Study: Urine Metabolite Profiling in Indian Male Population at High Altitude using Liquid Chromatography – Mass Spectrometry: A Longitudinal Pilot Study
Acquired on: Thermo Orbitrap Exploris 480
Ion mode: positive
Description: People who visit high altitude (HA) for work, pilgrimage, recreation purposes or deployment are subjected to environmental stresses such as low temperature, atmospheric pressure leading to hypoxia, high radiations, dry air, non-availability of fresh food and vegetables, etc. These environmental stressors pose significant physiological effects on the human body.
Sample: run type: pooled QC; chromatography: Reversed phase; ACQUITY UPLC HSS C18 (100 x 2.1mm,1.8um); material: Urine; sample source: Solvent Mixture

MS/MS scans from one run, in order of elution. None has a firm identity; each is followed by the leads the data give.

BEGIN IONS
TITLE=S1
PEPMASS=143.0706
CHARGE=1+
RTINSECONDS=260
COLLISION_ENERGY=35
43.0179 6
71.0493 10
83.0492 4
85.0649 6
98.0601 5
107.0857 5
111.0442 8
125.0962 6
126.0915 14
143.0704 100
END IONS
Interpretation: Ion C7H11O3+, likely [M+H]+ of C7H10O3; structure open.
Candidates for C7H10O3 [M+H]+, with the chance of each: 4-methoxy-5,5-dimethylfuran-2-one, COC1=CC(=O)OC1(C)C: 5%; 2,3-dimethoxycyclopent-2-en-1-one, COC1=C(OC)C(=O)CC1: 3%; COC1=CC(=O)OCC1C (in silico): 3%; something else: 89%
Peaks: 43.0179 = C2H3O+; 71.0493 = C4H7O+ loss of C3H4O2; 83.0492 = C5H7O+ loss of C2H4O2; 85.0649 = C5H9O+ loss of C2H2O2; 111.0442 = C6H7O2+ loss of CH4O; 143.0704 = C7H11O3+ (precursor)

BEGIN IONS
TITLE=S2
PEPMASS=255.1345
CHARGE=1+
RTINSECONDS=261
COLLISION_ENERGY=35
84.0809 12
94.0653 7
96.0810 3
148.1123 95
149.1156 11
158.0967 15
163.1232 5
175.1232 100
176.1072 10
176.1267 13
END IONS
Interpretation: Tentatively pyrraline, NC(CCCCn1c(C=O)ccc1CO)C(=O)O (C12H18N2O4, [M+H]+).
Candidates for C12H18N2O4 [M+H]+, with the chance of each: pyrraline, NC(CCCCn1c(C=O)ccc1CO)C(=O)O: 69%; NC(CCCCc1cc(CO)[nH]c1C=O)C(=O)O: 4%; something else: 27%
Peaks: 84.0809 = C5H10N+; 94.0653 = C6H8N+; 148.1123 = C10H14N+; 158.0967 = C11H12N+ loss of CH7NO4; 163.1232 = C10H15N2+ loss of C2H4O4; 175.1232 = C11H15N2+ loss of CH4O4; 176.1072 = C11H14NO+ loss of CH5NO3

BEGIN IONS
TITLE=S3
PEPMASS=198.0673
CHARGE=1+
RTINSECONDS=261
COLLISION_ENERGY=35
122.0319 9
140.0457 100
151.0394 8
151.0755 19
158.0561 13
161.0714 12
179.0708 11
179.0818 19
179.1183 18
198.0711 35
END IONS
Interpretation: Best ion formula, uncertain: C9H10NO4+. The selected precursor is its M+2 isotope peak. The spectrum may be mixed.

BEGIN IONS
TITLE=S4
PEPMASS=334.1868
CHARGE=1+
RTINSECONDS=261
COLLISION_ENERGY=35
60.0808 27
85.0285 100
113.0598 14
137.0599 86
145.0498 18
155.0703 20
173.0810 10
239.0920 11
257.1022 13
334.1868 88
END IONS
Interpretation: A weak lead: CAR 8:1;O3, C15H27NO7, [M+H]+.
Peaks: 60.0808 = C3H10N+; 85.0285 = C4H5O2+; 113.0598 = C6H9O2+; 137.0599 = C8H9O2+; 145.0498 = C6H9O4+; 155.0703 = C8H11O3+; 173.0810 = C8H13O4+; 239.0920 = C12H15O5+ loss of C3H13NO2; 257.1022 = C12H17O6+ loss of C3H11NO; 334.1868 = C15H28NO7+ (precursor)

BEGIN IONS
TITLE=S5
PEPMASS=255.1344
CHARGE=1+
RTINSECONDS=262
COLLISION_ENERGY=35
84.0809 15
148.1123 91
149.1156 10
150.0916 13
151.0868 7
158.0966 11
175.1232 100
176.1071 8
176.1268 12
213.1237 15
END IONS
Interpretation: Tentatively pyrraline, NC(CCCCn1c(C=O)ccc1CO)C(=O)O (C12H18N2O4, [M+H]+). Class: Carboxylic acids and derivatives.
Candidates for C12H18N2O4 [M+H]+, with the chance of each: pyrraline, NC(CCCCn1c(C=O)ccc1CO)C(=O)O: 68%; NC(CCCCc1cc(CO)[nH]c1C=O)C(=O)O: 4%; something else: 28%
Peaks: 84.0809 = C5H10N+; 148.1123 = C10H14N+; 150.0916 = C9H12NO+; 151.0868 = C8H11N2O+; 158.0966 = C11H12N+ loss of CH7NO4; 175.1232 = C11H15N2+ loss of CH4O4; 176.1071 = C11H14NO+ loss of CH5NO3; 213.1237 = C10H17N2O3+ loss of C2H2O

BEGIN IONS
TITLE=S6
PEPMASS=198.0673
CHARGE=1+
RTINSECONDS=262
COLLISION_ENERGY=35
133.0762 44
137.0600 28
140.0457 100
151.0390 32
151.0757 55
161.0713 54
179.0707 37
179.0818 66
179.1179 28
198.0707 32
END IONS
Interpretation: Low-mass fragments fit 137.0600 C8H9O2+, 133.0762 C8H9N2+. The spectrum may be mixed.

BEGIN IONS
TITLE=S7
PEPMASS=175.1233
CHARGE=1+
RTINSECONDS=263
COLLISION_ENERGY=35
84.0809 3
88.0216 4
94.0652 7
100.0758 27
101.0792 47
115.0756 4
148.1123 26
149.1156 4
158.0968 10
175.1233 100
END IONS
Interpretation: Composition C11H15N2+; not identified further. Possibly formed in the source.

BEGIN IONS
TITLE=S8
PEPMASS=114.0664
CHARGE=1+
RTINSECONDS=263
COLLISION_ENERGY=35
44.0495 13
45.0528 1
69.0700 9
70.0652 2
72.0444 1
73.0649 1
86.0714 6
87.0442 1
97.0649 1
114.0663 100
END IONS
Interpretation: [M+H]+ of C4H7N3O, probably Creatinine, CN1CC(=O)NC1=N.
Candidates for C4H7N3O [M+H]+, with the chance of each: Creatinine, CN1CC(=O)NC1=N: 79%; something else: 21%
Peaks: 44.0495 = C2H6N+ loss of C2H2N2O; 72.0444 = C3H6NO+ loss of CH2N2; 86.0714 = C3H8N3+ loss of CO; 114.0663 = C4H8N3O+ (precursor)

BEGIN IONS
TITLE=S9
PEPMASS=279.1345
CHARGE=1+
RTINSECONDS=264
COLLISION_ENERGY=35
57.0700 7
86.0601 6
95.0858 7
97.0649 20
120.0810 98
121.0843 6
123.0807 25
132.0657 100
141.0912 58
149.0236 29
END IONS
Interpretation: [M+H]+ of C14H18N2O4; a weak lead is NC(Cc1ccccc1)C(=O)N1CC(O)CC1C(=O)O or something close to it. Class: Carboxylic acids and derivatives.
Candidates for C14H18N2O4 [M+H]+, with the chance of each: NC(Cc1ccccc1)C(=O)N1CC(O)CC1C(=O)O: 54%; something else: 46%
Peaks: 57.0700 = C4H9+; 86.0601 = C4H8NO+; 95.0858 = C7H11+; 97.0649 = C6H9O+; 120.0810 = C8H10N+; 123.0807 = C8H11O+; 132.0657 = C5H10NO3+; 141.0912 = C8H13O2+; 149.0236 = C8H5O3+

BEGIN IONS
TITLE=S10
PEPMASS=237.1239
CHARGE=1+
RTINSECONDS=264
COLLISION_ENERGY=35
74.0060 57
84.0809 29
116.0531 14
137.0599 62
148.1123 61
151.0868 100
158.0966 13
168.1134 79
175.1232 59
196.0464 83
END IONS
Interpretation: Best ion formula, uncertain: C12H17N2O3+.
Peaks: 84.0809 = C5H10N+; 137.0599 = C8H9O2+; 148.1123 = C10H14N+ loss of C2H3NO3; 151.0868 = C8H11N2O+ loss of C4H6O2; 158.0966 = C11H12N+ loss of CH5NO3; 175.1232 = C11H15N2+ loss of CH2O3

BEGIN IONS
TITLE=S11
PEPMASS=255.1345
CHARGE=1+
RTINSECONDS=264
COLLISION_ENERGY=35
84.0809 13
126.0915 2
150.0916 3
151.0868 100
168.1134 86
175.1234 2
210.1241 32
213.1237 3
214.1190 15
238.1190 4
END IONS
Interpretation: Composition C12H19N2O4+; not identified further. This ion alone may not settle the call.

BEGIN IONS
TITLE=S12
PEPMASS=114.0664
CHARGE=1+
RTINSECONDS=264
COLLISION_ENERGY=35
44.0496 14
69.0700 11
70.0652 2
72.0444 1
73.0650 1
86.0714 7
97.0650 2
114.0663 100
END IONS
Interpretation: [M+H]+ of C4H7N3O, probably Creatinine, CN1CC(=O)NC1=N.
Candidates for C4H7N3O [M+H]+, with the chance of each: Creatinine, CN1CC(=O)NC1=N: 79%; something else: 21%
Peaks: 44.0496 = C2H6N+ loss of C2H2N2O; 72.0444 = C3H6NO+ loss of CH2N2; 86.0714 = C3H8N3+ loss of CO; 114.0663 = C4H8N3O+ (precursor)

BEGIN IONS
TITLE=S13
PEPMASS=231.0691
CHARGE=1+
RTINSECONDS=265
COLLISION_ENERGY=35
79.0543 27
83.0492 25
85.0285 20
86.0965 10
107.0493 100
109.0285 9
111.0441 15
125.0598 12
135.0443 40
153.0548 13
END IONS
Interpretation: Best ion formula, uncertain: C10H15O4S+.
Peaks: 79.0543 = C6H7+; 83.0492 = C5H7O+; 85.0285 = C4H5O2+; 107.0493 = C7H7O+; 109.0285 = C6H5O2+; 111.0441 = C6H7O2+; 125.0598 = C7H9O2+; 135.0443 = C8H7O2+ loss of C2H8O2S; 153.0548 = C8H9O3+ loss of C2H6OS

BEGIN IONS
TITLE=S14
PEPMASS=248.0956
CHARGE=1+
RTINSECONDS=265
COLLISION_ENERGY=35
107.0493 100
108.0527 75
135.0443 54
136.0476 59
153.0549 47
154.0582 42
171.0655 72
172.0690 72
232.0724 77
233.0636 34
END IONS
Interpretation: Best ion formula, uncertain: C10H18NO4S+. This ion alone may not settle the call. Some main peaks are unassigned, so the spectrum may be mixed.

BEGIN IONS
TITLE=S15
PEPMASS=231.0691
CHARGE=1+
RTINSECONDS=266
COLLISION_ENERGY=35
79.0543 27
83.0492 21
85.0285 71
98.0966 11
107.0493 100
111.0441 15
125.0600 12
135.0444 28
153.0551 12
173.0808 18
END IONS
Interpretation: Best ion formula, uncertain: C10H15O4S+.
Peaks: 79.0543 = C6H7+; 83.0492 = C5H7O+; 85.0285 = C4H5O2+; 107.0493 = C7H7O+; 111.0441 = C6H7O2+; 125.0600 = C7H9O2+; 135.0444 = C8H7O2+ loss of C2H8O2S; 153.0551 = C8H9O3+ loss of C2H6OS; 173.0808 = C8H13O4+ loss of C2H2S

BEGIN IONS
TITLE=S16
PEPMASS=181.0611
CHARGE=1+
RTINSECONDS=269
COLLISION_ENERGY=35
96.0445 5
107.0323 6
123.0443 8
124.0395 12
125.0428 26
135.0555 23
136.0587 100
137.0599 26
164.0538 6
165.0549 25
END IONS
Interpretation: Ion C8H9N2O3+, likely [M+H]+ of C8H8N2O3; structure open. Some main peaks are unassigned, so the spectrum may be mixed.

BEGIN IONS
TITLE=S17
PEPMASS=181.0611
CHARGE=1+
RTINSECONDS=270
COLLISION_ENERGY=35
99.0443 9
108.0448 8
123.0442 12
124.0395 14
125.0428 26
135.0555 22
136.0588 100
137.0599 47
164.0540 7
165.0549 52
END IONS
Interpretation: Ion C8H9N2O3+, likely [M+H]+ of C8H8N2O3; structure open. Some main peaks are unassigned, so the spectrum may be mixed.

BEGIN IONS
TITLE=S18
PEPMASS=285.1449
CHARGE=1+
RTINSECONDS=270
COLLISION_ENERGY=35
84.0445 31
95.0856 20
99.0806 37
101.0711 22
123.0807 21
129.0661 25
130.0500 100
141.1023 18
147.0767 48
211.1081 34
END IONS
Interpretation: Best ion formula, uncertain: C13H21N2O5+.
Peaks: 84.0445 = C4H6NO+; 95.0856 = C7H11+; 99.0806 = C6H11O+; 101.0711 = C4H9N2O+; 123.0807 = C8H11O+; 129.0661 = C5H9N2O2+; 130.0500 = C5H8NO3+; 141.1023 = C7H13N2O+; 147.0767 = C5H11N2O3+; 211.1081 = C10H15N2O3+ loss of C3H6O2

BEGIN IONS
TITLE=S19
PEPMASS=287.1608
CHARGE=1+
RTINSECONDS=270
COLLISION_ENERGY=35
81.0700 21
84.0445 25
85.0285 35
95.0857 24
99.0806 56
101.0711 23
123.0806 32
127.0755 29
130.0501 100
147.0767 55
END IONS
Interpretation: Ion C13H23N2O5+, likely [M+H]+ of C13H22N2O5; structure open.
Peaks: 81.0700 = C6H9+; 84.0445 = C4H6NO+; 85.0285 = C4H5O2+; 95.0857 = C7H11+; 99.0806 = C6H11O+; 101.0711 = C4H9N2O+; 123.0806 = C8H11O+; 127.0755 = C7H11O2+; 130.0501 = C5H8NO3+; 147.0767 = C5H11N2O3+

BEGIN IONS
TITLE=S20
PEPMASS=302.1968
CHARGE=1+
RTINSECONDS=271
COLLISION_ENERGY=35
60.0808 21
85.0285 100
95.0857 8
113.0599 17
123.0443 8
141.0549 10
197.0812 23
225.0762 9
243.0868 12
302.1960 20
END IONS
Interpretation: Ion C15H28NO5+, likely [M+H]+ of C15H27NO5; structure open. The spectrum may be mixed.
Peaks: 60.0808 = C3H10N+; 85.0285 = C4H5O2+; 95.0857 = C7H11+; 113.0599 = C6H9O2+; 123.0443 = C7H7O2+; 141.0549 = C7H9O3+; 302.1960 = C15H28NO5+ (precursor)

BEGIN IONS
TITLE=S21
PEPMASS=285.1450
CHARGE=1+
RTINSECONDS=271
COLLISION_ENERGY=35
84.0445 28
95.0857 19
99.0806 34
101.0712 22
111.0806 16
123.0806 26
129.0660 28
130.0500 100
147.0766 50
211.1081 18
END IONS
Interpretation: Best ion formula, uncertain: C13H21N2O5+.
Peaks: 84.0445 = C4H6NO+; 95.0857 = C7H11+; 99.0806 = C6H11O+; 101.0712 = C4H9N2O+; 111.0806 = C7H11O+; 123.0806 = C8H11O+; 129.0660 = C5H9N2O2+; 130.0500 = C5H8NO3+; 147.0766 = C5H11N2O3+; 211.1081 = C10H15N2O3+ loss of C3H6O2

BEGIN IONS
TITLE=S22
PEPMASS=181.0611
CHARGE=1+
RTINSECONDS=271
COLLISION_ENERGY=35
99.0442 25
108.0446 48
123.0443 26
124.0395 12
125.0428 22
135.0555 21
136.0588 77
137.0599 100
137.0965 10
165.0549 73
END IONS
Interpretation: Ion C8H9N2O3+, likely [M+H]+ of C8H8N2O3; structure open.

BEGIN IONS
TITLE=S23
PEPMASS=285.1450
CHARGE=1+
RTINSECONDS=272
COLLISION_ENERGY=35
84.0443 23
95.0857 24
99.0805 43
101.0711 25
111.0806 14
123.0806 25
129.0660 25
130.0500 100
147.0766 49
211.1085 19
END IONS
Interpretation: Best ion formula, uncertain: C13H21N2O5+.
Peaks: 84.0443 = C4H6NO+; 95.0857 = C7H11+; 99.0805 = C6H11O+; 101.0711 = C4H9N2O+; 111.0806 = C7H11O+; 123.0806 = C8H11O+; 129.0660 = C5H9N2O2+; 130.0500 = C5H8NO3+; 147.0766 = C5H11N2O3+; 211.1085 = C10H15N2O3+ loss of C3H6O2

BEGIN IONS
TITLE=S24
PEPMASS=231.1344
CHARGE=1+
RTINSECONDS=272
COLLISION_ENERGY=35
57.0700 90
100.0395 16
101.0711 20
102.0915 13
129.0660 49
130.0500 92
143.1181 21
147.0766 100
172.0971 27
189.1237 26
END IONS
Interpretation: [M+H]+ of C10H18N2O4; a weak lead is valerylglutamine, CCCCC(=O)NC(CCC(N)=O)C(=O)O or something close to it.
Peaks: 57.0700 = C4H9+; 100.0395 = C4H6NO2+; 101.0711 = C4H9N2O+; 102.0915 = C5H12NO+; 129.0660 = C5H9N2O2+; 130.0500 = C5H8NO3+; 143.1181 = C7H15N2O+ loss of C3H4O3; 147.0766 = C5H11N2O3+ loss of C5H8O; 172.0971 = C8H14NO3+ loss of C2H5NO; 189.1237 = C8H17N2O3+ loss of C2H2O

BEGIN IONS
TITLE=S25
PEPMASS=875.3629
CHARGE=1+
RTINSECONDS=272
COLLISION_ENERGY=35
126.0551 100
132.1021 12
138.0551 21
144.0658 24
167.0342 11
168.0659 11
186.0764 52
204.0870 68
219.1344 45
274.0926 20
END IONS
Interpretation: Best ion formula, uncertain: C34H59N4O22+.
Peaks: 126.0551 = C6H8NO2+; 132.1021 = C6H14NO2+; 138.0551 = C7H8NO2+; 144.0658 = C6H10NO3+; 167.0342 = C8H7O4+; 168.0659 = C8H10NO3+; 186.0764 = C8H12NO4+; 204.0870 = C8H14NO5+; 219.1344 = C9H19N2O4+; 274.0926 = C11H16NO7+

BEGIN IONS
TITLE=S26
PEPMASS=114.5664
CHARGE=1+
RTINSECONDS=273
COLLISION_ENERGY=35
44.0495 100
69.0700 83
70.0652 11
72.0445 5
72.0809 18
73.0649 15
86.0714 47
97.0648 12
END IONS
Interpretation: Unknown.

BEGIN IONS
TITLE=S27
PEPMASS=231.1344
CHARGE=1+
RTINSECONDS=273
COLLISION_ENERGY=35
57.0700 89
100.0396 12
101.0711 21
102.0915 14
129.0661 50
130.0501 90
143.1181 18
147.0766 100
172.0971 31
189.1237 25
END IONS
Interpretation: [M+H]+ of C10H18N2O4; a weak lead is valerylglutamine, CCCCC(=O)NC(CCC(N)=O)C(=O)O or something close to it.
Peaks: 57.0700 = C4H9+; 100.0396 = C4H6NO2+; 101.0711 = C4H9N2O+; 102.0915 = C5H12NO+; 129.0661 = C5H9N2O2+; 130.0501 = C5H8NO3+; 143.1181 = C7H15N2O+ loss of C3H4O3; 147.0766 = C5H11N2O3+ loss of C5H8O; 172.0971 = C8H14NO3+ loss of C2H5NO; 189.1237 = C8H17N2O3+ loss of C2H2O

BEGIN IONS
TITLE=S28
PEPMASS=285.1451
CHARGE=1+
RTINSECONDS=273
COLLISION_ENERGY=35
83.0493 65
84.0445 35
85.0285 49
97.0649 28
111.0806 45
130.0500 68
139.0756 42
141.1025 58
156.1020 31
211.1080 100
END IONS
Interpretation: Ion C13H21N2O5+, likely [M+H]+ of C13H20N2O5; structure open.
Peaks: 83.0493 = C5H7O+; 84.0445 = C4H6NO+; 85.0285 = C4H5O2+; 97.0649 = C6H9O+; 111.0806 = C7H11O+; 130.0500 = C5H8NO3+; 139.0756 = C8H11O2+; 141.1025 = C7H13N2O+; 156.1020 = C8H14NO2+; 211.1080 = C10H15N2O3+ loss of C3H6O2

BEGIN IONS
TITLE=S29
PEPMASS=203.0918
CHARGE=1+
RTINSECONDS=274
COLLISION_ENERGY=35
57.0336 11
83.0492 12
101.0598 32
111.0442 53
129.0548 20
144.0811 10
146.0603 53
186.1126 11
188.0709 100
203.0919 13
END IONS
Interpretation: Best ion formula, uncertain: C9H15O5+. Some main peaks are unassigned, so the spectrum may be mixed.

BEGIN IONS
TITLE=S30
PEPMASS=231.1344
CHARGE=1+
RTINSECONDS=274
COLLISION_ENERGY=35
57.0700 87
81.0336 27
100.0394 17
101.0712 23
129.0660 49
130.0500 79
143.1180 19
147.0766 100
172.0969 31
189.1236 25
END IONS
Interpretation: [M+H]+ of C10H18N2O4; a weak lead is valerylglutamine, CCCCC(=O)NC(CCC(N)=O)C(=O)O or something close to it.
Peaks: 57.0700 = C4H9+; 81.0336 = C5H5O+; 100.0394 = C4H6NO2+; 101.0712 = C4H9N2O+; 129.0660 = C5H9N2O2+; 130.0500 = C5H8NO3+; 143.1180 = C7H15N2O+ loss of C3H4O3; 147.0766 = C5H11N2O3+ loss of C5H8O; 172.0969 = C8H14NO3+ loss of C2H5NO; 189.1236 = C8H17N2O3+ loss of C2H2O

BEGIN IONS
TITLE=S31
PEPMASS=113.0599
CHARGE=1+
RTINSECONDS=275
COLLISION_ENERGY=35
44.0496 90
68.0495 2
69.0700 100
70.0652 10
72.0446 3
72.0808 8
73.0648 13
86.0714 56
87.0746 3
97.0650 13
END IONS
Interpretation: Losses from the precursor: CO2 to 69.0700. Low-mass fragments fit 97.0650 C6H9O+, 73.0648 C4H9O+, 69.0700 C5H9+, 44.0496 C2H6N+.

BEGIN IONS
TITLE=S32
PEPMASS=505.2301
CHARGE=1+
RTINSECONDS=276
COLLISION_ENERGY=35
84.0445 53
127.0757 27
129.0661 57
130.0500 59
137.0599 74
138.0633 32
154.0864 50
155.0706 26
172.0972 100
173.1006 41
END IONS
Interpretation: Ion C24H33N4O8+, likely [M+H]+ of C24H32N4O8; structure open.
Peaks: 84.0445 = C4H6NO+; 127.0757 = C7H11O2+; 129.0661 = C5H9N2O2+; 130.0500 = C5H8NO3+; 137.0599 = C8H9O2+; 154.0864 = C8H12NO2+; 155.0706 = C8H11O3+; 172.0972 = C8H14NO3+

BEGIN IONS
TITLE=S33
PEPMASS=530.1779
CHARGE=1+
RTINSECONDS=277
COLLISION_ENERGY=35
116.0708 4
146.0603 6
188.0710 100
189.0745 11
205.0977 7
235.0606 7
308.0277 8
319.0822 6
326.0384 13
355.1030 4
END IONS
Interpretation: Candidate ion formulas, none certain: C25H28N3O10+, score 0.56. The first would be C25H27N3O10 as [M+H]+. If C25H28N3O10+: assigned ions: 355.1030 C16H19O9+, 319.0822 C16H15O7+, 235.0606 C12H11O5+, 205.0977 C11H13N2O2+, 188.0710 C11H10NO2+, 146.0603 C9H8NO+, 116.0708 C5H10NO2+.

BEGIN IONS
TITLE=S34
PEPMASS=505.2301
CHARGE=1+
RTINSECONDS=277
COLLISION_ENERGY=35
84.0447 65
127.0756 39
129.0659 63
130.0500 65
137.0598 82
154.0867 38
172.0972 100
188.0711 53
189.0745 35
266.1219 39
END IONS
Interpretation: Ion C24H33N4O8+, likely [M+H]+ of C24H32N4O8; structure open.
Peaks: 84.0447 = C4H6NO+; 127.0756 = C7H11O2+; 129.0659 = C5H9N2O2+; 130.0500 = C5H8NO3+; 137.0598 = C8H9O2+; 154.0867 = C8H12NO2+; 172.0972 = C8H14NO3+; 188.0711 = C11H10NO2+
